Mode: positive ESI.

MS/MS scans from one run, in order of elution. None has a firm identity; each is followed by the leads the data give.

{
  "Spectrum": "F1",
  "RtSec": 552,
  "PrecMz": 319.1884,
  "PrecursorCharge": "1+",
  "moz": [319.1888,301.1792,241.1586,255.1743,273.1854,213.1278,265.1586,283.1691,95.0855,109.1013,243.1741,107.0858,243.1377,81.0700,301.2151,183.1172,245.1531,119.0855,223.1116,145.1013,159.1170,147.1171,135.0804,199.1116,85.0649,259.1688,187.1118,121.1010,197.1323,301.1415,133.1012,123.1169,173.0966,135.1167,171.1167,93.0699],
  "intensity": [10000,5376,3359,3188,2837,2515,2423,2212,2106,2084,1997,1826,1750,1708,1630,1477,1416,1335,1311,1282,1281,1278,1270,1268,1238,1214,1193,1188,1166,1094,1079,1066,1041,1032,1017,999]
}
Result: Tentative composition C17H28NaO4+. Another ion of the same compound would help confirm this.
Assigned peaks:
  319.1888 precursor
  301.1792 C17H26NaO3+
  259.1688 C17H23O2+
  245.1531 C16H21O2+
  243.1741 C17H23O+
  241.1586 C17H21O+
  213.1278 C15H17O+
  199.1116 C14H15O+
  197.1323 C15H17+
  183.1172 C14H15+
  173.0966 C12H13O+
  171.1167 C13H15+
  159.1170 C12H15+
  147.1171 C11H15+
  145.1013 C11H13+
  135.1167 C10H15+
  135.0804 C9H11O+
  133.1012 C10H13+
  123.1169 C9H15+
  121.1010 C9H13+
  119.0855 C9H11+
  109.1013 C8H13+
  107.0858 C8H11+
  95.0855 C7H11+
  93.0699 C7H9+
  85.0649 C5H9O+
  81.0700 C6H9+

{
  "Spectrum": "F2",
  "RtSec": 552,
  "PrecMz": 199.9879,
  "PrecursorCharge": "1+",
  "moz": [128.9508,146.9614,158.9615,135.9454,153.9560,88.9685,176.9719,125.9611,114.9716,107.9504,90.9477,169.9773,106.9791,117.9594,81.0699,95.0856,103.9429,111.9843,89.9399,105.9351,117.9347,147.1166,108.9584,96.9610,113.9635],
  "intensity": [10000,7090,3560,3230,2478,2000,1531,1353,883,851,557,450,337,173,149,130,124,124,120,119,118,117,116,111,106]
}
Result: Likely inorganic or metal-containing ion.

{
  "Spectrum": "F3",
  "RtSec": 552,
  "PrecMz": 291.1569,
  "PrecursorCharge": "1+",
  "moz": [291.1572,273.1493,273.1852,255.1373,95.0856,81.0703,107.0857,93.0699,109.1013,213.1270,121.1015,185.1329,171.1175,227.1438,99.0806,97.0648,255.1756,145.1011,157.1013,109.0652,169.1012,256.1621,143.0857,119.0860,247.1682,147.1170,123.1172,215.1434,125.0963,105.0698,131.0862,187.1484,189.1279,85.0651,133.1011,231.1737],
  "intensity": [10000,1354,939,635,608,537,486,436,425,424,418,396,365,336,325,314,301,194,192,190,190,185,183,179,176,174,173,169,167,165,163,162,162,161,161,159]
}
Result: Tentative composition C15H24NaO4+.
Assigned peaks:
  291.1572 precursor
  247.1682 C14H24NaO2+
  215.1434 C15H19O+
  213.1270 C15H17O+
  189.1279 C13H17O+
  187.1484 C14H19+
  185.1329 C14H17+
  171.1175 C13H15+
  169.1012 C13H13+
  157.1013 C12H13+
  147.1170 C11H15+
  145.1011 C11H13+
  143.0857 C11H11+
  133.1011 C10H13+
  131.0862 C10H11+
  125.0963 C8H13O+
  123.1172 C9H15+
  121.1015 C9H13+
  119.0860 C9H11+
  109.1013 C8H13+
  109.0652 C7H9O+
  107.0857 C8H11+
  105.0698 C8H9+
  99.0806 C6H11O+
  97.0648 C6H9O+
  95.0856 C7H11+
  93.0699 C7H9+
  85.0651 C5H9O+
  81.0703 C6H9+

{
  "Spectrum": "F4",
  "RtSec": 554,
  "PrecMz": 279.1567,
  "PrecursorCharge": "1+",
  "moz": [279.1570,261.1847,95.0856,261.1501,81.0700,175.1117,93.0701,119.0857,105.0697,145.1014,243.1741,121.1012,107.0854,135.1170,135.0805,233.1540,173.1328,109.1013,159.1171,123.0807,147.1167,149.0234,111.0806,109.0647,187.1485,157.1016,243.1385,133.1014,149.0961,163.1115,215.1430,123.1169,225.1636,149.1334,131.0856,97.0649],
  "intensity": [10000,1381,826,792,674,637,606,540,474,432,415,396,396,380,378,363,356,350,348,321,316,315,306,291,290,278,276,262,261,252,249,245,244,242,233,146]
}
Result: Ion formula C14H24NaO4+; adduct and structure open. Another ion of the same compound would help confirm this.
Assigned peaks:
  279.1570 precursor
  187.1485 C14H19+
  175.1117 C12H15O+
  173.1328 C13H17+
  163.1115 C11H15O+
  159.1171 C12H15+
  157.1016 C12H13+
  149.1334 C11H17+
  149.0961 C10H13O+
  147.1167 C11H15+
  145.1014 C11H13+
  135.1170 C10H15+
  135.0805 C9H11O+
  133.1014 C10H13+
  131.0856 C10H11+
  123.1169 C9H15+
  123.0807 C8H11O+
  121.1012 C9H13+
  119.0857 C9H11+
  111.0806 C7H11O+
  109.1013 C8H13+
  109.0647 C7H9O+
  107.0854 C8H11+
  105.0697 C8H9+
  97.0649 C6H9O+
  95.0856 C7H11+
  93.0701 C7H9+
  81.0700 C6H9+

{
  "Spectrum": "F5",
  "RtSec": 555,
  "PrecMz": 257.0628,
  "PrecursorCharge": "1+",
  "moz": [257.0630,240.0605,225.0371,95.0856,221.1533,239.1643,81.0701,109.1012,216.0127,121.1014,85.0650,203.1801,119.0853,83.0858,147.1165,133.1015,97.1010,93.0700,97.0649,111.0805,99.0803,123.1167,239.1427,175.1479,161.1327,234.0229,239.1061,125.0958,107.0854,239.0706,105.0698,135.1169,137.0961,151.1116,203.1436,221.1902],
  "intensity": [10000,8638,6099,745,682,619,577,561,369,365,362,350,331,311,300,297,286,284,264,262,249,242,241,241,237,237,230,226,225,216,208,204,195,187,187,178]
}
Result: Candidate ion formulas, none certain: C15H13O2S+ (80% of fragment height). Top candidate: [M+H]+ of C15H12O2S. Neutral losses: CH4O to 225.0371.

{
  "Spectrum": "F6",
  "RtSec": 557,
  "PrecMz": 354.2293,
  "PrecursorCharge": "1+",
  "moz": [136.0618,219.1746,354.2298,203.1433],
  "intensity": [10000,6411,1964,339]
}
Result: Likely formula C20H27N5O ([M+H]+, ion C20H28N5O+).
Assigned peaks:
  354.2298 precursor
  219.1746 C15H23O+
  136.0618 C5H6N5+

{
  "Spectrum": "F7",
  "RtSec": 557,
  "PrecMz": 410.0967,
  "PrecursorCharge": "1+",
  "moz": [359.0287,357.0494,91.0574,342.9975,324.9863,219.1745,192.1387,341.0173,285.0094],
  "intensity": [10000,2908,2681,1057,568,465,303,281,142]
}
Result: Likely siloxane background ion.

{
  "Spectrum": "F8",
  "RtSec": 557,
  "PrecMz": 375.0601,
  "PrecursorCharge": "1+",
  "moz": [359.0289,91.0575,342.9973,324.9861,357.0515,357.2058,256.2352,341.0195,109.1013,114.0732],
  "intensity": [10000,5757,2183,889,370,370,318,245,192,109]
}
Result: Likely siloxane background ion.

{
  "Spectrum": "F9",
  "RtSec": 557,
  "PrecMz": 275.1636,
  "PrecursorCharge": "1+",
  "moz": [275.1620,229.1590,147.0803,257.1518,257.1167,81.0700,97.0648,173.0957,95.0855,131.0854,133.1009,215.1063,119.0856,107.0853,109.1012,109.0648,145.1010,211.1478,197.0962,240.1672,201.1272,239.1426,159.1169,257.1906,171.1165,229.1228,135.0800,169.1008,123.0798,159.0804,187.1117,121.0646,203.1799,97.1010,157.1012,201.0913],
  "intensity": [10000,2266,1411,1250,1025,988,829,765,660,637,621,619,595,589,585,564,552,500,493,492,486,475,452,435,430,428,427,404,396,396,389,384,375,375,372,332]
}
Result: Neutral losses: 2 H2O to 239.1426, CH2O2 to 229.1590, C2H6O to 229.1228, CH2O2 + H2O to 211.1478. Fragments with one fitting formula: 171.1165 C13H15+, 169.1008 C13H13+, 159.1169 C12H15+, 157.1012 C12H13+, 145.1010 C11H13+, 133.1009 C10H13+, 131.0854 C10H11+, 119.0856 C9H11+, 109.1012 C8H13+, 107.0853 C8H11+, 97.1010 C7H13+, 95.0855 C7H11+, 81.0700 C6H9+.

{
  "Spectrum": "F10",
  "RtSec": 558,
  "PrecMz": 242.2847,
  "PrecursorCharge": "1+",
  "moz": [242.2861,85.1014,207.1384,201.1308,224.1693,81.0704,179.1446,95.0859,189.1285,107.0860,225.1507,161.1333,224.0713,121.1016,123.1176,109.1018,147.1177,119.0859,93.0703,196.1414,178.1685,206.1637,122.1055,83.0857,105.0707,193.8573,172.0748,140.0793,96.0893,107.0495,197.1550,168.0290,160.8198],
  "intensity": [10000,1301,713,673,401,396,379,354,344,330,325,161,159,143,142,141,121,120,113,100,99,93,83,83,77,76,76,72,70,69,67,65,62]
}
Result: Fragments with one fitting formula: 85.1014 C6H13+.

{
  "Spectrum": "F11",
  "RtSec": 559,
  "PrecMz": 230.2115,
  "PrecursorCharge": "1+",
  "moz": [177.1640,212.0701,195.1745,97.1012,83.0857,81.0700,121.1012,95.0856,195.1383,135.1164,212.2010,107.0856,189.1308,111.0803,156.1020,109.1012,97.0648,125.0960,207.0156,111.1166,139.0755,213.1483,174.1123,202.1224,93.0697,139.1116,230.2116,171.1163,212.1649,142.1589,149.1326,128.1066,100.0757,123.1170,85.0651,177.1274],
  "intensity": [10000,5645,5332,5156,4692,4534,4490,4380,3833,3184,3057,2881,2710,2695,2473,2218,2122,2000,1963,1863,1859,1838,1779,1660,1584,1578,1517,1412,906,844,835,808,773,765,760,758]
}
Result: Likely formula C13H27NO2 ([M+H]+, ion C13H28NO2+).
Candidates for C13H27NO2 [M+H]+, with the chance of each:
  7% NC(=O)CCCCCCCCCCCCO (in silico)
  5% 13-amino-tridecanoic acid, NCCCCCCCCCCCCC(=O)O
  5% 12-aminotridecanoic acid, CC(N)CCCCCCCCCCC(=O)O
  83% not listed
Assigned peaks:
  230.2116 precursor
  212.2010 C13H26NO+
  195.1745 C13H23O+
  177.1640 C13H21+
  149.1326 C11H17+
  142.1589 C9H20N+
  135.1164 C10H15+
  128.1066 C7H14NO+
  125.0960 C8H13O+
  123.1170 C9H15+
  121.1012 C9H13+
  111.1166 C8H15+
  111.0803 C7H11O+
  109.1012 C8H13+
  107.0856 C8H11+
  100.0757 C5H10NO+
  97.1012 C7H13+
  97.0648 C6H9O+
  95.0856 C7H11+
  93.0697 C7H9+
  85.0651 C5H9O+
  83.0857 C6H11+
  81.0700 C6H9+

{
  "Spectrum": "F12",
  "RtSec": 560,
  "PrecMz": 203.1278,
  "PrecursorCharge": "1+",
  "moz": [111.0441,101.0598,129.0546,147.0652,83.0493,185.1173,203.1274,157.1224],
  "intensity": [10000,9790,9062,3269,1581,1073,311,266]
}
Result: Tentatively 6-butoxy-6-oxohexanoic acid, CCCCOC(=O)CCCCC(=O)O (C10H18O4, [M+H]+).
Candidates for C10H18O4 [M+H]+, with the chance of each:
  57% 6-butoxy-6-oxohexanoic acid, CCCCOC(=O)CCCCC(=O)O
  43% not listed
Assigned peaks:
  203.1274 precursor
  185.1173 C10H17O3+
  147.0652 C6H11O4+
  129.0546 C6H9O3+
  111.0441 C6H7O2+
  101.0598 C5H9O2+
  83.0493 C5H7O+

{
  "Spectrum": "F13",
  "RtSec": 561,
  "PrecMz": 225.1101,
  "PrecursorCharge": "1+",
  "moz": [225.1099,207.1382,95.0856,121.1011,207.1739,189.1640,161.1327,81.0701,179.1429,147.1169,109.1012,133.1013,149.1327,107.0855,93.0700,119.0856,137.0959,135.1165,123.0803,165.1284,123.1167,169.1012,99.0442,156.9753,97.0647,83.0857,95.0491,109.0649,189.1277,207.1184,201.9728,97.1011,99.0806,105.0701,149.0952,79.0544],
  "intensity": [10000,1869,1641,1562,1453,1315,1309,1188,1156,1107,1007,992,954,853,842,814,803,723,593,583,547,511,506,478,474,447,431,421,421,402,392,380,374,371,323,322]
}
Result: Ion formula C10H18NaO4+; adduct and structure open. Another ion of the same compound would help confirm this.
Assigned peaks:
  225.1099 precursor
  149.0952 C10H13O+
  137.0959 C9H13O+
  133.1013 C10H13+
  123.1167 C9H15+
  123.0803 C8H11O+
  121.1011 C9H13+
  119.0856 C9H11+
  109.1012 C8H13+
  109.0649 C7H9O+
  107.0855 C8H11+
  105.0701 C8H9+
  99.0806 C6H11O+
  99.0442 C5H7O2+
  97.1011 C7H13+
  97.0647 C6H9O+
  95.0856 C7H11+
  95.0491 C6H7O+
  93.0700 C7H9+
  83.0857 C6H11+
  81.0701 C6H9+
  79.0544 C6H7+

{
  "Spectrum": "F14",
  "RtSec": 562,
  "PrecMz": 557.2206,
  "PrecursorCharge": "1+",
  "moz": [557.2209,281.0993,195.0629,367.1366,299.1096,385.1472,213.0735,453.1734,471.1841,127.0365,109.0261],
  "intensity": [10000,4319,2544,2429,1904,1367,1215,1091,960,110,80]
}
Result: Likely CC(O)CC(=O)OC(C)CC(=O)OC(C)CC(=O)OC(C)CC(=O)OC(C)CC(=O)OC(C)CC(=O)O (C24H38O13, [M+Na]+).
Candidates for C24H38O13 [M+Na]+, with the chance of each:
  79% CC(O)CC(=O)OC(C)CC(=O)OC(C)CC(=O)OC(C)CC(=O)OC(C)CC(=O)OC(C)CC(=O)O
  21% not listed
Assigned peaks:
  557.2209 precursor
  367.1366 C16H24NaO8+
  299.1096 C12H20NaO7+
  281.0993 C12H18NaO6+
  213.0735 C8H14NaO5+
  195.0629 C8H12NaO4+

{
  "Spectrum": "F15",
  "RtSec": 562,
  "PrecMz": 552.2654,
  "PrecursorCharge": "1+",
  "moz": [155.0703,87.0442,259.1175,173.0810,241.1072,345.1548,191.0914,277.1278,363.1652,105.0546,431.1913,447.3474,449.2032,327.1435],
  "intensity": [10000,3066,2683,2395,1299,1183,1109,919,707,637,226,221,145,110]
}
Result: Likely CC(O)CC(=O)OC(C)CC(=O)OC(C)CC(=O)OC(C)CC(=O)OC(C)CC(=O)OC(C)CC(=O)O (C24H38O13, [M+NH4]+). Likely class: Carboxylic acids and derivatives.
Candidates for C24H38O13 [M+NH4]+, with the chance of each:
  76% CC(O)CC(=O)OC(C)CC(=O)OC(C)CC(=O)OC(C)CC(=O)OC(C)CC(=O)OC(C)CC(=O)O
  24% not listed
Assigned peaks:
  363.1652 C16H27O9+
  345.1548 C16H25O8+
  277.1278 C12H21O7+
  259.1175 C12H19O6+
  241.1072 C12H17O5+
  191.0914 C8H15O5+
  173.0810 C8H13O4+
  155.0703 C8H11O3+
  105.0546 C4H9O3+
  87.0442 C4H7O2+

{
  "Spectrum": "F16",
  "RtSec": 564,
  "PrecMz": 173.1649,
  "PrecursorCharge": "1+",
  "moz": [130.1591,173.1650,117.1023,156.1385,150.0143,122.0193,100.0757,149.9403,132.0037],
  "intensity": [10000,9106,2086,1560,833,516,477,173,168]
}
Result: Tentatively 1,1-dibutylurea, CCCCN(CCCC)C(N)=O (C9H20N2O, [M+H]+).
Candidates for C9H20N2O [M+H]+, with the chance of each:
  53% 1,1-dibutylurea, CCCCN(CCCC)C(N)=O
  47% not listed
Assigned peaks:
  173.1650 precursor
  156.1385 C9H18NO+
  130.1591 C8H20N+
  117.1023 C5H13N2O+
  100.0757 C5H10NO+
